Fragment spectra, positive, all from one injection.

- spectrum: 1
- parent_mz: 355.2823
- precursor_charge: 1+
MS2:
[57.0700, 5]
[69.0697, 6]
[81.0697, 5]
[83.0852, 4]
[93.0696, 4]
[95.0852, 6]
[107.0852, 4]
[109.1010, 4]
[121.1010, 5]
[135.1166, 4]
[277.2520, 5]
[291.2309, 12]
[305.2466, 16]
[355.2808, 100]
By mass alone: 135.1166 C10H15+, 121.1010 C9H13+, 109.1010 C8H13+, 107.0852 C8H11+, 95.0852 C7H11+, 93.0696 C7H9+, 83.0852 C6H11+, 81.0697 C6H9+, 69.0697 C5H9+, 57.0700 C4H9+. Retention time: 11.6 min.

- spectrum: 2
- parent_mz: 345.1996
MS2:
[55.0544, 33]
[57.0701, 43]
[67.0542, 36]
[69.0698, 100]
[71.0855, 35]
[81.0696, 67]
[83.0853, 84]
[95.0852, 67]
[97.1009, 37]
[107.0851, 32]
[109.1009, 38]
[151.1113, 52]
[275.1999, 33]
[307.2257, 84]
By mass alone: 151.1113 C10H15O+, 109.1009 C8H13+, 107.0851 C8H11+, 97.1009 C7H13+, 95.0852 C7H11+, 83.0853 C6H11+, 81.0696 C6H9+, 71.0855 C5H11+, 69.0698 C5H9+, 67.0542 C5H7+, 57.0701 C4H9+, 55.0544 C4H7+. Retention time: 11.7 min.

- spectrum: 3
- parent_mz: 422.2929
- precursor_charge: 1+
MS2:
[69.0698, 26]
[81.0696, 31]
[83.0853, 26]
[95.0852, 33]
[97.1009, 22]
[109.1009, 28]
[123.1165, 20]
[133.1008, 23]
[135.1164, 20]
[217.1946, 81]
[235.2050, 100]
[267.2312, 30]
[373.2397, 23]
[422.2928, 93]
C21H44NO5S+; most likely C21H40O5S as [M+NH4]+. No structure assigned. Confidence 0.85. Retention time: 11.8 min.
Peak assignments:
422.2928 = C21H44NO5S+ (precursor)
373.2397 = C20H37O4S+
267.2312 = C17H31O2+
217.1946 = C16H25+
135.1164 = C10H15+
133.1008 = C10H13+
123.1165 = C9H15+
109.1009 = C8H13+
97.1009 = C7H13+
95.0852 = C7H11+
83.0853 = C6H11+
81.0696 = C6H9+
69.0698 = C5H9+

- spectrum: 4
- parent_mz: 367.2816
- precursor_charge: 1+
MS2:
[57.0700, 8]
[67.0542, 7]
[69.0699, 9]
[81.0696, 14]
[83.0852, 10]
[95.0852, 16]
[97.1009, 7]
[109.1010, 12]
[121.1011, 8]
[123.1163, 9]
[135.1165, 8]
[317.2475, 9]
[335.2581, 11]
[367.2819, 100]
Tentative formulas, best first: C20H40NaO4+ 0.08. By mass alone: 135.1165 C10H15+, 123.1163 C9H15+, 121.1011 C9H13+, 109.1010 C8H13+, 97.1009 C7H13+, 95.0852 C7H11+, 83.0852 C6H11+, 81.0696 C6H9+, 69.0699 C5H9+, 67.0542 C5H7+, 57.0700 C4H9+. Retention time: 11.8 min.

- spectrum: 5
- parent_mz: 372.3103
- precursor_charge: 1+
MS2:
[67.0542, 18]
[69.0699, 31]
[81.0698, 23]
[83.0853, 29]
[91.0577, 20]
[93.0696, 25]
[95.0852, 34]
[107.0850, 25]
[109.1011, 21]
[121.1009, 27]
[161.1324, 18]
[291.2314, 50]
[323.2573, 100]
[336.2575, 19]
C21H42NO4+; most likely C21H38O4 as [M+NH4]+. No structure assigned. Confidence 0.79. Retention time: 11.9 min.
Peak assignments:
323.2573 = C20H35O3+
291.2314 = C19H31O2+
161.1324 = C12H17+
121.1009 = C9H13+
109.1011 = C8H13+
107.0850 = C8H11+
95.0852 = C7H11+
93.0696 = C7H9+
83.0853 = C6H11+
81.0698 = C6H9+
69.0699 = C5H9+
67.0542 = C5H7+

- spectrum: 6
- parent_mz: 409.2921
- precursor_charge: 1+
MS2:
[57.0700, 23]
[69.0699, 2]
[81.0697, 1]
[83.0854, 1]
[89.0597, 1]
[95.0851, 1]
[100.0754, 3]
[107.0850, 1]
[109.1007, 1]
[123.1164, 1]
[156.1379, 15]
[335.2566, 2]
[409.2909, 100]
Ion formula probably C22H42NaO5+. This scan alone may not settle the call. Confidence 0.86. Retention time: 11.9 min.
Peak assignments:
409.2909 = C22H42NaO5+ (precursor)
335.2566 = C21H35O3+
123.1164 = C9H15+
109.1007 = C8H13+
107.0850 = C8H11+
95.0851 = C7H11+
83.0854 = C6H11+
81.0697 = C6H9+
69.0699 = C5H9+
57.0700 = C4H9+

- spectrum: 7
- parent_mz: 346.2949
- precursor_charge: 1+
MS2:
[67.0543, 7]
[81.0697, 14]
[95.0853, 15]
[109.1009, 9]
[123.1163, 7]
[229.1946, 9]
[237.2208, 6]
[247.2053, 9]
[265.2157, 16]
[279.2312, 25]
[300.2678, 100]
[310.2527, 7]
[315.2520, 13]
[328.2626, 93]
Ion formula probably C19H40NO4+. This scan alone may not settle the call. Retention time: 12.0 min.

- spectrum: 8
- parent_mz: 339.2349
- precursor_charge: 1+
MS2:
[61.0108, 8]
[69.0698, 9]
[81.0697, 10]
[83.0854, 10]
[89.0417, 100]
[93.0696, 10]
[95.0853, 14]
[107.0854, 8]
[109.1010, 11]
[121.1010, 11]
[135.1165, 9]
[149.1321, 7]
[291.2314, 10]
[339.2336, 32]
Tentative formulas, best first: C20H35O2S+ 0.88. Under C20H35O2S+: peaks explained: 291.2314 C19H31O2+, 149.1321 C11H17+, 135.1165 C10H15+, 121.1010 C9H13+, 109.1010 C8H13+, 107.0854 C8H11+, 95.0853 C7H11+, 93.0696 C7H9+, 89.0417 C4H9S+, 83.0854 C6H11+, 81.0697 C6H9+, 69.0698 C5H9+, 61.0108 C2H5S+. Retention time: 12.1 min.

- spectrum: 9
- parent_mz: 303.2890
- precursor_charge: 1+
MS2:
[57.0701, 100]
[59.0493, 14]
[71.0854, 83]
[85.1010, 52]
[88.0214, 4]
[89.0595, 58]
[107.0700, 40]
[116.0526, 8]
[M+H]+ of C18H38O3; a weak lead is 2-(2-tetradecoxyethoxy)ethanol, CCCCCCCCCCCCCCOCCOCCO or something close to it. Likely class: Organooxygen compounds. Confidence 0.56. Retention time: 12.2 min.
Structure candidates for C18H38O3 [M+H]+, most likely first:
2-(2-tetradecoxyethoxy)ethanol, CCCCCCCCCCCCCCOCCOCCO 0.56
not listed 0.44
Peak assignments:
107.0700 = C4H11O3+
85.1010 = C6H13+
71.0854 = C5H11+
59.0493 = C3H7O+
57.0701 = C4H9+

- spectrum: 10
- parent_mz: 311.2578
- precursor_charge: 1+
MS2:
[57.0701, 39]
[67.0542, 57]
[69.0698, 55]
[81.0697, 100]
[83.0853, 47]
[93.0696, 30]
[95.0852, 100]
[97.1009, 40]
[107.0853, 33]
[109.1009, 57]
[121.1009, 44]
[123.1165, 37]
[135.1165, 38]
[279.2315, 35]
Likely the lipid FA 18:2;O methyl ester (C19H34O3, [M+H]+). Confidence 0.75. Retention time: 12.3 min.
Peak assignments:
279.2315 = C18H31O2+
135.1165 = C10H15+
123.1165 = C9H15+
121.1009 = C9H13+
109.1009 = C8H13+
107.0853 = C8H11+
97.1009 = C7H13+
95.0852 = C7H11+
93.0696 = C7H9+
83.0853 = C6H11+
81.0697 = C6H9+
69.0698 = C5H9+
67.0542 = C5H7+
57.0701 = C4H9+

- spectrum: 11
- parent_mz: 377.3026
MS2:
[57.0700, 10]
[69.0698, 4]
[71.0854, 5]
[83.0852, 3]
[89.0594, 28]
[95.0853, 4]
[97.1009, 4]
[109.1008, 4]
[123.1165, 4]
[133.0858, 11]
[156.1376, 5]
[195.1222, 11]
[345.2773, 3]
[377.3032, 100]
C22H42NaO3+; most likely C22H42O3 as [M+Na]+. No structure assigned. Another ion of the same compound would help confirm this. Confidence 0.73. Retention time: 12.4 min.
Peak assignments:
377.3032 = C22H42NaO3+ (precursor)
123.1165 = C9H15+
109.1008 = C8H13+
97.1009 = C7H13+
95.0853 = C7H11+
83.0852 = C6H11+
71.0854 = C5H11+
69.0698 = C5H9+
57.0700 = C4H9+

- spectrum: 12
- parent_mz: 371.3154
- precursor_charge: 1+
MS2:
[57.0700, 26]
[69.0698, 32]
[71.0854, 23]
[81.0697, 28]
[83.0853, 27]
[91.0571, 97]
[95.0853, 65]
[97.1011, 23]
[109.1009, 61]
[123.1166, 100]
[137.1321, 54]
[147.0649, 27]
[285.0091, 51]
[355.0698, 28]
C22H43O4+; most likely C22H42O4 as [M+H]+. No structure assigned. Confidence 0.83. Retention time: 12.5 min.
Peak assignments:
147.0649 = C6H11O4+
137.1321 = C10H17+
123.1166 = C9H15+
109.1009 = C8H13+
97.1011 = C7H13+
95.0853 = C7H11+
83.0853 = C6H11+
81.0697 = C6H9+
71.0854 = C5H11+
69.0698 = C5H9+
57.0700 = C4H9+

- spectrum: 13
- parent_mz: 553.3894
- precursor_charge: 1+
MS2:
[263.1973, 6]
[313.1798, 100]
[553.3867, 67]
Likely CCCCCCCCCCCCOC(=O)CCSCCC(=O)OCCCCCCC(O)CCCCC or a close isomer (C30H58O5S, [M+Na]+). Another ion of the same compound would help confirm this. Confidence 0.81. Retention time: 12.6 min.
Peak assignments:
553.3867 = C30H58NaO5S+ (precursor)
313.1798 = C15H30NaO3S+
263.1973 = C15H28NaO2+

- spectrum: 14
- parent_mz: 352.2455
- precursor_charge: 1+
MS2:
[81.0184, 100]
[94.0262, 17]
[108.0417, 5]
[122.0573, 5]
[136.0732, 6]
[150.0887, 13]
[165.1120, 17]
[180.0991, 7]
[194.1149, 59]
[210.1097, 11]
C18H35NNaO4+; most likely C18H35NO4 as [M+Na]+. No structure assigned. Confidence 0.78. Retention time: 13.9 min.
Structure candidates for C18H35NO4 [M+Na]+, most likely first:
CCCCCCCCC1OOC(CCCCCCCC(N)=O)O1 (in silico) 0.19
not listed 0.81
Peak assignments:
210.1097 = C9H17NNaO3+
194.1149 = C9H17NNaO2+
180.0991 = C8H15NNaO2+
165.1120 = C7H17O4+
150.0887 = C7H13NNaO+
136.0732 = C6H11NNaO+
122.0573 = C5H9NNaO+
108.0417 = C4H7NNaO+
94.0262 = C3H5NNaO+
81.0184 = CH5O4+

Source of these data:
Source given for the study: environmental samples
Sample metadata: method: laboratory 16; extract: PPL solid-phase extraction; material: algae extract 45% in marine DOM
Dataset: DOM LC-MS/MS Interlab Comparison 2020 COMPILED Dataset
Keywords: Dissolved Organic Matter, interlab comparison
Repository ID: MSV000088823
